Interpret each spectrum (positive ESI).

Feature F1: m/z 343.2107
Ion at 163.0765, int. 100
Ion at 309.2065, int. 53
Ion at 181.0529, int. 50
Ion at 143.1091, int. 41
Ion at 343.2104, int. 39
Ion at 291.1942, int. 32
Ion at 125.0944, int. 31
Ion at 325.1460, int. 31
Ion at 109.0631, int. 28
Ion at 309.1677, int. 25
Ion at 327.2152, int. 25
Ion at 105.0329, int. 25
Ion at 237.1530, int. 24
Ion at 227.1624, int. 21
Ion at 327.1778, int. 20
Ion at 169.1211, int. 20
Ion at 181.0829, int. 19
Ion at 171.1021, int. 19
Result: Tentative composition C18H31O6+. A better scan would help confirm this. Observed at 3.8 min.

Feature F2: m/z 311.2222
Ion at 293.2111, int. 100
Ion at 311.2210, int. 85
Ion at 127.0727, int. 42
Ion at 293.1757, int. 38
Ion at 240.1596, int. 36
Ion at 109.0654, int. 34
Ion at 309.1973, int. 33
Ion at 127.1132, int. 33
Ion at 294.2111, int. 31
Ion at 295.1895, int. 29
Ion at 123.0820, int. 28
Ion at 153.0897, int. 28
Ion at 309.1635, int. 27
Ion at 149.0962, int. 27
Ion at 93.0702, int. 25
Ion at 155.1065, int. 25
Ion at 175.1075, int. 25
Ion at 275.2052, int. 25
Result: Likely formula C18H30O4 ([M+H]+, ion C18H31O4+). Observed at 3.5 min.

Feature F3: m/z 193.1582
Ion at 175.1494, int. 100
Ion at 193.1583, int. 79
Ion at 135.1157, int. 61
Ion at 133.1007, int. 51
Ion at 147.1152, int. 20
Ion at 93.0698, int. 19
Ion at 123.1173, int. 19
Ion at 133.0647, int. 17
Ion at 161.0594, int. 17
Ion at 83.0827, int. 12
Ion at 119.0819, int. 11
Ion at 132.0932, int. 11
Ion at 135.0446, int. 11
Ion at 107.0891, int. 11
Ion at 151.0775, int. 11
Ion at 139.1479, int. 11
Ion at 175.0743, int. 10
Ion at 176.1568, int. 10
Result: Ion formula C13H21O+; adduct and structure open. A better scan would help confirm this. Observed at 4.0 min.

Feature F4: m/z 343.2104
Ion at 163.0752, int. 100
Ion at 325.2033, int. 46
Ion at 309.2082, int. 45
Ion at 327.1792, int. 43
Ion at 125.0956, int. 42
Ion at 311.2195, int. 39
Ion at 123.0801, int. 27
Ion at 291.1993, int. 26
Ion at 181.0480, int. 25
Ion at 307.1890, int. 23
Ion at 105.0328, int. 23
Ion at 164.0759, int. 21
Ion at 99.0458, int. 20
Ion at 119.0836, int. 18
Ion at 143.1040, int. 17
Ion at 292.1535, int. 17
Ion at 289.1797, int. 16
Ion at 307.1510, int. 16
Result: Tentative composition C18H31O6+. A better scan would help confirm this. Observed at 3.9 min.

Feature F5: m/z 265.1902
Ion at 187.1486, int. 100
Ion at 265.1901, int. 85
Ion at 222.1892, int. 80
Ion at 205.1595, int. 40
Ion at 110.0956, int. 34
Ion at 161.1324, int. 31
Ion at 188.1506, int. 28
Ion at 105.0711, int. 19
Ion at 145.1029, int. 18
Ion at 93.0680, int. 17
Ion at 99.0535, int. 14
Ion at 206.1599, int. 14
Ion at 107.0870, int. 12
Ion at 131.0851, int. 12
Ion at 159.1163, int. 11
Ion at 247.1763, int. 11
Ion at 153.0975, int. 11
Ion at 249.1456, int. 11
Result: Tentative composition C15H25N2O2+. Observed at 4.1 min.

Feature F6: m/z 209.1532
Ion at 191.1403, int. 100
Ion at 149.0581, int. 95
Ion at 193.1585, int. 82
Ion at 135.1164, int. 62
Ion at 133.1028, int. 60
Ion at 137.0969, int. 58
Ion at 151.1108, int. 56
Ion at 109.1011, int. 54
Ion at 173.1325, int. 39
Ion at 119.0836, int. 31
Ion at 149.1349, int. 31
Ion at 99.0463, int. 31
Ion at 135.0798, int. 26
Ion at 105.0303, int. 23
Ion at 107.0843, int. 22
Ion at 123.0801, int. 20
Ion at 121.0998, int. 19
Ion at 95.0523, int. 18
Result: Precursor loses 2 H2O to 173.1325. Low-mass fragments fit 137.0969 C9H13O+, 135.1164 C10H15+, 109.1011 C8H13+. Observed at 3.7 min.

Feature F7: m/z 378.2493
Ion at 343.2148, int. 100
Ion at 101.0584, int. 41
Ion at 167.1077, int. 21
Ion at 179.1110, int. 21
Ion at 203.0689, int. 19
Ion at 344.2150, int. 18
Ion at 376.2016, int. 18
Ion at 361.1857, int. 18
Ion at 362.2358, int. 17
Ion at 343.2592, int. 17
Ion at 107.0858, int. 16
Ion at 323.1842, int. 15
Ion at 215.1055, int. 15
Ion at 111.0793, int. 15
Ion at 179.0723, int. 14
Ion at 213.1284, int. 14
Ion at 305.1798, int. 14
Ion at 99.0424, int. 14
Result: Low-mass fragments fit 167.1077 C10H15O2+, 107.0858 C8H11+. Observed at 3.7 min.

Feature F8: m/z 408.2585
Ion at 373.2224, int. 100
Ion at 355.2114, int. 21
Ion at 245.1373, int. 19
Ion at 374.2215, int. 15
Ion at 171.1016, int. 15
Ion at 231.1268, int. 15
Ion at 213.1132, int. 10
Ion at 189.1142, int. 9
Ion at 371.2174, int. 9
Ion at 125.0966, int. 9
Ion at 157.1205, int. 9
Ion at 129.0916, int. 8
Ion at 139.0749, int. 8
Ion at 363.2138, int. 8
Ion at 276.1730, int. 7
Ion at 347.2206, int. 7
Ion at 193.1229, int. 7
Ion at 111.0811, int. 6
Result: Tentative composition C20H34N5O4+. A better scan would help confirm this. Confidence 0.74. Observed at 4.1 min.
Peak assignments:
111.0811 C7H11O+
125.0966 C8H13O+
129.0916 C7H13O2+
139.0749 C8H11O2+
171.1016 C9H15O3+
189.1142 C10H13N4+
193.1229 C12H17O2+
231.1268 C14H17NO2+•
355.2114 C20H27N4O2+ (loss of 2 H2O + NH3)
373.2224 C20H29N4O3+ (loss of H2O + NH3)

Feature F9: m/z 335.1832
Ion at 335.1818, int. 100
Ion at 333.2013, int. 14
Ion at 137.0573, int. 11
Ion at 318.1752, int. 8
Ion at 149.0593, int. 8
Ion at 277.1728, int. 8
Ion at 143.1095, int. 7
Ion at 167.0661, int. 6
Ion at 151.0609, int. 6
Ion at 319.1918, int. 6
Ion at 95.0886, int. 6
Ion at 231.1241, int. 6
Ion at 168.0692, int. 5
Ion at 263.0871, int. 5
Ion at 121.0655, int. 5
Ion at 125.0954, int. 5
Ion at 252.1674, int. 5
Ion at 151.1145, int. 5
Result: Tentative composition C17H28NaO5+. Another ion of the same compound would help confirm this. Observed at 4.0 min.

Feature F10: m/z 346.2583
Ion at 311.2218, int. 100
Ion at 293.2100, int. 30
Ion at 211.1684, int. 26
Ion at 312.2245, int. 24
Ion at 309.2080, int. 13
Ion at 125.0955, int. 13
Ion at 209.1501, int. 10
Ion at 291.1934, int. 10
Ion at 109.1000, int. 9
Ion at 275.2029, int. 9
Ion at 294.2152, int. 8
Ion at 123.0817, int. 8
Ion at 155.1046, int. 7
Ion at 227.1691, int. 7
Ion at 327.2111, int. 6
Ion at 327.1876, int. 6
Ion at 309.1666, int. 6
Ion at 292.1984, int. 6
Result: Tentative composition C18H36NO5+. A better scan would help confirm this. Confidence 0.81. Observed at 3.9 min.
Peak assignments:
109.1000 C8H13+
125.0955 C8H13O+
211.1684 C13H23O2+ (loss of C5H13NO3)
293.2100 C18H29O3+ (loss of 2 H2O + NH3)
311.2218 C18H31O4+ (loss of H2O + NH3)

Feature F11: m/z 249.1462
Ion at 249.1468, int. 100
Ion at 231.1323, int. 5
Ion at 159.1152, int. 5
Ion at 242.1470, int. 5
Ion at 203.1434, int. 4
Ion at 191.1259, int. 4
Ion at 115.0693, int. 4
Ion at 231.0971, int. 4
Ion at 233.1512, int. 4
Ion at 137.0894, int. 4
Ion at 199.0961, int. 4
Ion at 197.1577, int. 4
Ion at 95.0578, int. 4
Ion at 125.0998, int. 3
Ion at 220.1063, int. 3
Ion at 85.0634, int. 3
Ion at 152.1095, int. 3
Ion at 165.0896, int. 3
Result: Tentative composition C15H21O3+. A better scan would help confirm this. Observed at 3.5 min.

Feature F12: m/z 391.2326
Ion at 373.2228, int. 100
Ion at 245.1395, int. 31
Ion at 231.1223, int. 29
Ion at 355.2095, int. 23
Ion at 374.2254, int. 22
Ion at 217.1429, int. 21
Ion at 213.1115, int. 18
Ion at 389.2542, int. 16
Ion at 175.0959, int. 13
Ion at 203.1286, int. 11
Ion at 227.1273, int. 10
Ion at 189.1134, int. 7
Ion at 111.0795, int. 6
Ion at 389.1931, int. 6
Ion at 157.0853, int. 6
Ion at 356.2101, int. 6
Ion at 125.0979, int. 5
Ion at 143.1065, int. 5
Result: Tentative composition C19H35O8+. Observed at 4.1 min.
Peak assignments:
111.0795 C7H11O+
143.1065 C8H15O2+
157.0853 C8H13O3+
175.0959 C8H15O4+
189.1134 C9H17O4+
203.1286 C10H19O4+ (loss of C9H16O4)
213.1115 C11H17O4+ (loss of C8H18O4)
217.1429 C11H21O4+ (loss of C8H14O4)
227.1273 C12H19O4+ (loss of C7H16O4)
231.1223 C11H19O5+ (loss of C8H16O3)
245.1395 C12H21O5+ (loss of C7H14O3)
355.2095 C19H31O6+ (loss of 2 H2O)
373.2228 C19H33O7+ (loss of H2O)

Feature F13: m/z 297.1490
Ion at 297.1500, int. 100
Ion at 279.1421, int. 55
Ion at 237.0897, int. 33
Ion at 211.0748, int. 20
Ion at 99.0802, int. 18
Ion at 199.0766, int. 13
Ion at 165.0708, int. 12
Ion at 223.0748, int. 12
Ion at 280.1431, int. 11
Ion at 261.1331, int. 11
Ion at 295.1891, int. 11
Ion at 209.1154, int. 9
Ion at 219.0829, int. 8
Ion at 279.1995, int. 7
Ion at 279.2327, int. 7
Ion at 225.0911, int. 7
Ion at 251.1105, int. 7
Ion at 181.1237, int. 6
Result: Ion formula C19H21O3+; adduct and structure open. A better scan would help confirm this. Observed at 4.0 min.

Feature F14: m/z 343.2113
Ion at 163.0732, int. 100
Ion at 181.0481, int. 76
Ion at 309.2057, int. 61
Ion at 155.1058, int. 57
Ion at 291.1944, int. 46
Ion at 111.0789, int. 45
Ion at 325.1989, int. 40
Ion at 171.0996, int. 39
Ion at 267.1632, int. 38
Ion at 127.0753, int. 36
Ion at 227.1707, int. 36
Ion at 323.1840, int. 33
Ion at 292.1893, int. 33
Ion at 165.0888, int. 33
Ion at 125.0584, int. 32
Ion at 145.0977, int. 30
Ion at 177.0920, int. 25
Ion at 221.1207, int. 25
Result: Tentative composition C18H31O6+. A better scan would help confirm this. Observed at 3.8 min.

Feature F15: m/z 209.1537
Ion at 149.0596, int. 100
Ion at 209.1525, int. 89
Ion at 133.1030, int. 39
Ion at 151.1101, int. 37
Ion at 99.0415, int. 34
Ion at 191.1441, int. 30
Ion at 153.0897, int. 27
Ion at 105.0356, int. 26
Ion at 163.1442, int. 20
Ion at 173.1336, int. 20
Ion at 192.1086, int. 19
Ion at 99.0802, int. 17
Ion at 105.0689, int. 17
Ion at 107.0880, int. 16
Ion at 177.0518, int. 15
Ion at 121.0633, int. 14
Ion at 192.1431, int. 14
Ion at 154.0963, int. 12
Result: Ion formula C13H21O2+; adduct and structure open. Some main peaks are unassigned, so the spectrum may be mixed. Observed at 3.5 min.

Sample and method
Organism listed for the study: Homo sapiens
Instrument: maXis
Preparation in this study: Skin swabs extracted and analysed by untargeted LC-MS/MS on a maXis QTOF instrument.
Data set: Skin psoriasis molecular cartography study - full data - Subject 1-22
Tags: Skin, Psoriasis
MassIVE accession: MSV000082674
